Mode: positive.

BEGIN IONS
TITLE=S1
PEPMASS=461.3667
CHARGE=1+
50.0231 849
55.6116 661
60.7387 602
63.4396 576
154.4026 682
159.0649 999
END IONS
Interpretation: Composition C25H50NO6+; not identified further. The selected precursor is its M+1 isotope peak. Retention time: 21.9 min. Collision energy 30.

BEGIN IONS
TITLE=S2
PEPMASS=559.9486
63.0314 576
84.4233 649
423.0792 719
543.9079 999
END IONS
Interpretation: Reads as inorganic or metal-containing ion. A better scan would help confirm this. Estimated probability 0.78. Retention time: 22.0 min. Collision energy 30.

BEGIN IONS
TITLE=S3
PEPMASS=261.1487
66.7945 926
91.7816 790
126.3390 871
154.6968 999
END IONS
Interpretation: Ion formula probably C16H21O3+. This ion alone may not settle the call. Some main peaks are unassigned, so the spectrum may be mixed. Retention time: 22.0 min. Collision energy 30.

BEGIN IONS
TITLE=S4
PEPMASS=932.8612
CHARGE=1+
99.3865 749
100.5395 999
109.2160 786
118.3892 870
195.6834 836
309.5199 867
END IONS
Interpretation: Ion formula probably C59H114NO6+. A better scan would help confirm this. Some main peaks are unassigned, so the spectrum may be mixed. Retention time: 22.0 min. Collision energy 30.

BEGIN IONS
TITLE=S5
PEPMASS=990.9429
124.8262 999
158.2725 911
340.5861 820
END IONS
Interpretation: Ion formula probably C63H124NO6+. A better scan would help confirm this. Some main peaks are unassigned, so the spectrum may be mixed. Retention time: 22.2 min. Collision energy 30.

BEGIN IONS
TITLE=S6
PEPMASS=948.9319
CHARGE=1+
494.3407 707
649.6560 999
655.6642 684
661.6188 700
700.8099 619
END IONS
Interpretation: Ion formula probably C61H122NO5+. Retention time: 22.2 min. Collision energy 30.

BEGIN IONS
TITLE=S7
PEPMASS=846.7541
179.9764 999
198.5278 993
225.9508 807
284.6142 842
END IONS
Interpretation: Ion formula probably C53H100NO6+. A better scan would help confirm this. Some main peaks are unassigned, so the spectrum may be mixed. Retention time: 22.7 min. Collision energy 30.

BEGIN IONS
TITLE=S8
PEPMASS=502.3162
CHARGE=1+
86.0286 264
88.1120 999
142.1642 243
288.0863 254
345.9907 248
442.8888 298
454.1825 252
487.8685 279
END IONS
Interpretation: Fragments with one fitting formula: 88.1120 C5H14N+. Ranked ion formulas (unconfirmed): C29H44NO6+ (33% of fragment height). Retention time: 23.2 min. Collision energy 30.

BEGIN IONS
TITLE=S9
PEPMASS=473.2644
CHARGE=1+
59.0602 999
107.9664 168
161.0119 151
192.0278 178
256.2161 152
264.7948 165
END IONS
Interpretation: Ion formula probably C26H37N2O6+. Estimated probability 0.58. Retention time: 23.5 min. Collision energy 30.
Annotated peaks: 59.0602 = C2H7N2+; 192.0278 = C9H6NO4+

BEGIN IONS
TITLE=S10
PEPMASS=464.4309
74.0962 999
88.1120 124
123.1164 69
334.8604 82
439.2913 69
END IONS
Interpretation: Fragments with one fitting formula: 123.1164 C9H15+, 88.1120 C5H14N+, 74.0962 C4H12N+. The spectrum may be mixed. Retention time: 24.0 min. Collision energy 30.

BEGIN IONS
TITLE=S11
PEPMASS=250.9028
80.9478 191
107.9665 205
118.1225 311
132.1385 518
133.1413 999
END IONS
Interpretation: Not annotated. The spectrum may be mixed. Retention time: 24.4 min. Collision energy 30.

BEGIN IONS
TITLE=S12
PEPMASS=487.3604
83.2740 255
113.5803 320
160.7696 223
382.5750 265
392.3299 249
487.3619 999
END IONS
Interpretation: Composition C25H52NaO7+; not identified further. This ion alone may not settle the call. Retention time: 24.5 min. Collision energy 30.

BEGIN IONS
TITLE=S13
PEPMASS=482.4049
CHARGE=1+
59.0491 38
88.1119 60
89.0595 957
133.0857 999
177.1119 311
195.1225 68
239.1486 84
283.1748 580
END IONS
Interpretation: C25H56NO7+; most likely C25H52O7 as [M+NH4]+. No structure assigned. Likely class: Organooxygen compounds. Estimated probability 0.89. Retention time: 24.7 min. Collision energy 30.
Annotated peaks: 195.1225 = C8H19O5+; 239.1486 = C10H23O6+; 283.1748 = C12H27O7+
Chance of each structure for C25H52O7 [M+NH4]+: CCCCCCCCCCCCCOCCOCCOCCOCCOCCOCCO 0.27; CCCCCCCCCCCC(C)OCCOCCOCCOCCOCCOCCO (in silico) 0.08; something else 0.65

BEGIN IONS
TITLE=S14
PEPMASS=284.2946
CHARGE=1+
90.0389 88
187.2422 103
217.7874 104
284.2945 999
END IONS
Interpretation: Ion formula probably C18H38NO+. Retention time: 25.4 min. Collision energy 30.

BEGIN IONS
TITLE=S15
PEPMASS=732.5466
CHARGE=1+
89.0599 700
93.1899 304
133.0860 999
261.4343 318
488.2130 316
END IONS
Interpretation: C36H78NO13+; most likely C36H74O13 as [M+NH4]+. No structure assigned. Estimated probability 0.72. Retention time: 26.3 min. Collision energy 30.
Annotated peaks: 89.0599 = C4H9O2+; 133.0860 = C6H13O3+
Chance of each structure for C36H74O13 [M+NH4]+: CCCCCCCCCCCCOCCOCCOCCOCCOCCOCCOCCOCCOCCOCCOCCOCCO 0.26; CCCCCCOCCOCCOCCOCCOCCOCCOCCOCCOCCOCCOCCOCCOCCCCCC 0.03; CCCCCCCOCCOCCOCCOCCOCCOCCOCCOCCOCCOCCOCCOCCOCCCCC 0.03; something else 0.68

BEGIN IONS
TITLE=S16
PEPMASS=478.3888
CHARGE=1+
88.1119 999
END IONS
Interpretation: Composition C29H52NO4+; not identified further. Likely class: Steroids and steroid derivatives. A better scan would help confirm this. Estimated probability 0.92. Retention time: 26.3 min. Collision energy 30.
Annotated peaks: 88.1119 = C5H14N+

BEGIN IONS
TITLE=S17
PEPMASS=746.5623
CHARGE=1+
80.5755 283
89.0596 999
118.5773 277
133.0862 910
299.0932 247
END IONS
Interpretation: C37H80NO13+; most likely C37H76O13 as [M+NH4]+. No structure assigned. Estimated probability 0.72. Retention time: 26.3 min. Collision energy 30.
Annotated peaks: 89.0596 = C4H9O2+; 133.0862 = C6H13O3+

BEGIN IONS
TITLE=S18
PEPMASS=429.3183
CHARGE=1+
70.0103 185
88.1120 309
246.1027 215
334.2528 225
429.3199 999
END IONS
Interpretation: Composition C22H46NaO6+; not identified further. This ion alone may not settle the call. The spectrum may be mixed. Retention time: 26.3 min. Collision energy 30.

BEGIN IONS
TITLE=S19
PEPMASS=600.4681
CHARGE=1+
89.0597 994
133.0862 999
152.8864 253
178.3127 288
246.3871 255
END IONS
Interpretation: [M+NH4]+ of C30H62O10; probably Polidocanol, CCCCCCCCCCCCOCCOCCOCCOCCOCCOCCOCCOCCOCCO or a near isomer. Likely class: Organooxygen compounds. Estimated probability 0.78. Retention time: 26.3 min. Collision energy 30.
Annotated peaks: 89.0597 = C4H9O2+; 133.0862 = C6H13O3+
Chance of each structure for C30H62O10 [M+NH4]+: Polidocanol, CCCCCCCCCCCCOCCOCCOCCOCCOCCOCCOCCOCCOCCO 0.32; something else 0.68

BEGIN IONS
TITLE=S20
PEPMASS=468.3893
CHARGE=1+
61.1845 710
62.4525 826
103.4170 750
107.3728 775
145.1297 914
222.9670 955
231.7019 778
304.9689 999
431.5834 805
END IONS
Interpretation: Ion formula probably C24H54NO7+. A better scan would help confirm this. Some main peaks are unassigned, so the spectrum may be mixed. The spectrum may be mixed. Retention time: 26.4 min. Collision energy 30.

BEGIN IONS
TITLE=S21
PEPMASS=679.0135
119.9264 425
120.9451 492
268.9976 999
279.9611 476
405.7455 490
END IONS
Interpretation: Reads as inorganic or metal-containing ion. Estimated probability 0.65. Retention time: 26.4 min. Collision energy 30.

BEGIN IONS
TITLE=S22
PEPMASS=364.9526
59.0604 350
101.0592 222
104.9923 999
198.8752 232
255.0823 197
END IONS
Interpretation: Fragments with one fitting formula: 101.0592 C5H9O2+, 59.0604 C2H7N2+. The spectrum may be mixed. Retention time: 26.4 min. Collision energy 30.

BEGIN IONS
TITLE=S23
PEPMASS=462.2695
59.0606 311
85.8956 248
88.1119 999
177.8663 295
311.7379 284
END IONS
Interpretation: Fragments with one fitting formula: 88.1119 C5H14N+, 59.0606 C2H7N2+. The spectrum may be mixed. Retention time: 26.5 min. Collision energy 30.

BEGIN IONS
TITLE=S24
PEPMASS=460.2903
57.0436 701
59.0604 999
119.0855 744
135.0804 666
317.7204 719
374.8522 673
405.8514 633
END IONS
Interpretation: Ion formula probably C23H42NO8+. This spectrum alone may not be enough to confirm it. Some main peaks are unassigned, so the spectrum may be mixed. The spectrum may be mixed. Retention time: 26.7 min. Collision energy 30.

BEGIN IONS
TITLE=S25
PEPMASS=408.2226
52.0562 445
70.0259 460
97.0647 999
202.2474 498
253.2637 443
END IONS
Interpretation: Ion formula probably C18H34NO9+. This ion alone may not settle the call. The spectrum may be mixed. Retention time: 27.0 min. Collision energy 30.

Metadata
Instrument: Thermo Orbitrap ID-X Tribrid
Sample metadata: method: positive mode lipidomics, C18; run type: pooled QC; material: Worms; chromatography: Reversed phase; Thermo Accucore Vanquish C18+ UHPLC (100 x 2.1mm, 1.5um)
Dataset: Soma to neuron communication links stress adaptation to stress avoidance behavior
